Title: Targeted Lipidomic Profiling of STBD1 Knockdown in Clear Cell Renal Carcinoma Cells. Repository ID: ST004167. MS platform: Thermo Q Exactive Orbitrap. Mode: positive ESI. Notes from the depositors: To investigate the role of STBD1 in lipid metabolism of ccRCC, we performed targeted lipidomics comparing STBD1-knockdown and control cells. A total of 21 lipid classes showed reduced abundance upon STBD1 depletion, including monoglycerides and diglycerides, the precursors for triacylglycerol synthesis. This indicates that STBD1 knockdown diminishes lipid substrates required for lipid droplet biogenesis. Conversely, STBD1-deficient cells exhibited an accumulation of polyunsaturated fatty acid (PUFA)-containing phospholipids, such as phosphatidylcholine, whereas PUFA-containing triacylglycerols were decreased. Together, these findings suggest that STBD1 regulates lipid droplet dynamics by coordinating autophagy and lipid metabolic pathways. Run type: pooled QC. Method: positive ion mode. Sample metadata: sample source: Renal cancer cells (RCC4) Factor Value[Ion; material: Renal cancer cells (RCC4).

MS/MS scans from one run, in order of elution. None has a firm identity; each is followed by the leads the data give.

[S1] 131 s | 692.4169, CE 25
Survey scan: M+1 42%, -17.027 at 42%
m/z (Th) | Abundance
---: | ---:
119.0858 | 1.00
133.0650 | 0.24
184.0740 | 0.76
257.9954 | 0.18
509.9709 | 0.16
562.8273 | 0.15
Fragments with one fitting formula: 133.0650 C9H9O+, 119.0858 C9H11+. Formula: undetermined. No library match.

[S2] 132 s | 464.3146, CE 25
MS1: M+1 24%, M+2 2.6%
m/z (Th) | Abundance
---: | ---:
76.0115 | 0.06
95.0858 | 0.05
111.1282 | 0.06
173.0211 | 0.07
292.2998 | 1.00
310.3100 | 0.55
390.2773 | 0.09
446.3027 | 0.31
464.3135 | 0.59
Composition C23H47NO6P+; not identified further.

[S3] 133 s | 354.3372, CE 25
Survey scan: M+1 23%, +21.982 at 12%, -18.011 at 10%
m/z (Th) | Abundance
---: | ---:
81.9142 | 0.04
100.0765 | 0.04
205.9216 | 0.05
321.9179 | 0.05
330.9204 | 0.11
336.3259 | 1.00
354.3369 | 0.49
Composition C22H44NO2+; not identified further. A better scan would help confirm this.

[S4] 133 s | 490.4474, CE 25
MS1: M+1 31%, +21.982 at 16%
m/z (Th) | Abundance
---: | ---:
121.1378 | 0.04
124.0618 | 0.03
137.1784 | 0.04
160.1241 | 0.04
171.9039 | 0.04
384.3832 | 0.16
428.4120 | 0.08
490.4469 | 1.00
Composition C28H60NO5+; not identified further. A better scan would help confirm this.

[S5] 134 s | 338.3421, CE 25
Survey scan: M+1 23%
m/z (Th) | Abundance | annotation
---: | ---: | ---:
81.0707 | 0.02 | C6H9+
83.0862 | 0.03 | C6H11+
86.0605 | 0.02 | C4H8NO+
88.1127 | 0.07 | C5H14N+
95.0864 | 0.03 | C7H11+
97.1019 | 0.04 | C7H13+
111.1170 | 0.02 | C8H15+
121.1011 | 0.02 | C9H13+
135.1177 | 0.02 | C10H15+
139.0712 | 0.02 | 
163.1477 | 0.02 | 
303.3049 | 0.02 | 
321.3160 | 0.05 | C22H41O+ (NH3 lost)
338.3418 | 1.00 | C22H44NO+ precursor
Likely the lipid FA 22:1 amide (C22H43NO, [M+H]+).

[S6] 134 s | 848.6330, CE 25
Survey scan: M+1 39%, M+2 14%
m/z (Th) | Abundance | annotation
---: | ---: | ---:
85.1020 | 0.26 | C6H13+
87.0450 | 0.17 | C4H7O2+
89.0604 | 1.00 | C4H9O2+
97.1021 | 0.09 | C7H13+
117.0915 | 0.12 | C6H13O2+
133.0862 | 0.62 | C6H13O3+
161.1192 | 0.09 | 
177.1125 | 0.24 | C8H17O4+
184.0746 | 0.14 | C9H12O4+•
321.3888 | 0.09 | 
499.8119 | 0.08 | 
Likely formula C42H86O15 ([M+NH4]+, ion C42H90NO15+). Likely class: Organooxygen compounds.
Chance of each structure for C42H86O15 [M+NH4]+: CCCCCCCCCCCCCCOCCOCCOCCOCCOCCOCCOCCOCCOCCOCCOCCOCCOCCOCCO (0.47); not listed (0.53)

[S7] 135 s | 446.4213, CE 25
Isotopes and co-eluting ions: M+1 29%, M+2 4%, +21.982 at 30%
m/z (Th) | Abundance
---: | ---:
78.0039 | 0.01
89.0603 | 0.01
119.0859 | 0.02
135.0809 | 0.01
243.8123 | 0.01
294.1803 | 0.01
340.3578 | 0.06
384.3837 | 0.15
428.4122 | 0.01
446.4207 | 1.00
Likely formula C26H55NO4 ([M+H]+, ion C26H56NO4+).

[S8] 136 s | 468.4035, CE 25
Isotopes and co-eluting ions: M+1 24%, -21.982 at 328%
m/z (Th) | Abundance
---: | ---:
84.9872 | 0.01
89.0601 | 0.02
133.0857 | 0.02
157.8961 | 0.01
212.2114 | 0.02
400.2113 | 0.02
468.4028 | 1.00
Composition C26H55NNaO4+; not identified further. This ion alone may not settle the call.

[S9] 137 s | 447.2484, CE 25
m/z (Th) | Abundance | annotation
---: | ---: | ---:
89.0606 | 0.03 | C4H9O2+
148.9974 | 0.32 | C2H7NaO4P+
297.0366 | 0.03 | 
299.2585 | 0.08 | C18H35O3+
341.3612 | 0.05 | 
385.3861 | 0.15 | 
405.8897 | 0.03 | 
447.2482 | 1.00 | C20H41NaO7P+ precursor
Likely formula C20H41O7P ([M+Na]+, ion C20H41NaO7P+). Likely class: Glycerophospholipids. The spectrum may be mixed.
Chance of each structure for C20H41O7P [M+Na]+: CCC(C)CCCCCCCCCCC(=O)OCC(O)COP(=O)(OC)OC (0.13); CCCCCCCCCCCCCCC(=O)OCC(O)COP(=O)(OC)OC (in silico) (0.11); COP(=O)(OC)OCC(O)COC(=O)CCCCCCCCCCCC(C)C (0.08); not listed (0.68)

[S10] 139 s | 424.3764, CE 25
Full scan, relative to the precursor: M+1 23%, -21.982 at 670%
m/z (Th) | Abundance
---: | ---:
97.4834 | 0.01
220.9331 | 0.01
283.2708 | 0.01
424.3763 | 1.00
Composition C24H51NNaO3+; not identified further. This ion alone may not settle the call.

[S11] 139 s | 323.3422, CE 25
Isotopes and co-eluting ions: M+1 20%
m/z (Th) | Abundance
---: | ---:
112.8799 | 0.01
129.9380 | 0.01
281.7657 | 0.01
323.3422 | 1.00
Ion formula probably C21H43N2+. This ion alone may not settle the call.

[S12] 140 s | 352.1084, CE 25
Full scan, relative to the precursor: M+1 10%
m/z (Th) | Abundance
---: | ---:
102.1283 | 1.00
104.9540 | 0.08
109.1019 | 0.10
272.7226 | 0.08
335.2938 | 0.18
Fragments with one fitting formula: 109.1019 C8H13+, 102.1283 C6H16N+. Formula candidates: C9H22NO13+, score 0.43. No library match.

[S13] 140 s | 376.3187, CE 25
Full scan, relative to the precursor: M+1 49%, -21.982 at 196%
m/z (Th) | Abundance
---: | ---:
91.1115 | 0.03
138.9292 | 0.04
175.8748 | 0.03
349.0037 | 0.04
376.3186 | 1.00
Composition C22H43NNaO2+; not identified further. This ion alone may not settle the call.

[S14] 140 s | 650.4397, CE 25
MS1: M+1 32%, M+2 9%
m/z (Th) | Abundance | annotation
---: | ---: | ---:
86.0969 | 0.04 | 
184.0734 | 1.00 | C5H15NO4P+
650.4475 | 0.06 | C33H65NO9P+ precursor
A weak lead: PC 25:1;O, C33H65NO9P, [M]+.

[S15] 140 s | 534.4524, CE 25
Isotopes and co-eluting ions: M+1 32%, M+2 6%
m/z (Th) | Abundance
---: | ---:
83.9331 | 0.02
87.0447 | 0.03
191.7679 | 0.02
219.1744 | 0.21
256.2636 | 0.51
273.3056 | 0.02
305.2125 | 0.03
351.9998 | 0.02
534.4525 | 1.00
Ion formula probably C33H60NO4+.
